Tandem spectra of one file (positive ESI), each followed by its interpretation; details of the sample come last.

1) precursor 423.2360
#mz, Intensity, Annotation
423.2354, 100, C21H36NaO7+ precursor
99.0441, 5, C5H7O2+
125.0960, 4, 
123.0418, 4, C5H8NaO2+
405.2319, 4, 
267.1204, 4, C12H20NaO5+
307.1513, 4, C15H24NaO5+
109.0647, 4, C7H9O+
165.0902, 4, C10H13O2+
123.0804, 4, 
111.0803, 3, C7H11O+
107.0855, 3, C8H11+
405.1864, 3, 
95.0491, 3, C6H7O+
135.0806, 3, C9H11O+
95.0855, 3, C7H11+
149.0960, 3, C10H13O+
97.0647, 3, C6H9O+
Tentative composition C21H36NaO7+. A better scan would help confirm this. (p = 0.64). RT = 4.1 min

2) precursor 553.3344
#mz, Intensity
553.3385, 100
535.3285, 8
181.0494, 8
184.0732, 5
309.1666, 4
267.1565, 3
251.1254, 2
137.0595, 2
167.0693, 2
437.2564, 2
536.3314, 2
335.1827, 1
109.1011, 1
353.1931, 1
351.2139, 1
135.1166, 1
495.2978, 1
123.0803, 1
By mass alone: 135.1166 C10H15+, 109.1011 C8H13+. No formula scored well. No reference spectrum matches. RT = 4.1 min

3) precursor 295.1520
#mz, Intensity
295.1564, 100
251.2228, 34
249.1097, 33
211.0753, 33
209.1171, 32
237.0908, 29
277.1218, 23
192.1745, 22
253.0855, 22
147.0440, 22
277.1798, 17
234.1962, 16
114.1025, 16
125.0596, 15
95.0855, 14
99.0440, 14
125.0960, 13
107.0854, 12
Neutral losses: C2H6O to 249.1097. By mass alone: 125.0596 C7H9O2+, 114.1025 C5H12N3+, 107.0854 C8H11+, 99.0440 C5H7O2+, 95.0855 C7H11+. No formula scored well. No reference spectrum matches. RT = 4.1 min

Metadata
Instrument: Q Exactive
This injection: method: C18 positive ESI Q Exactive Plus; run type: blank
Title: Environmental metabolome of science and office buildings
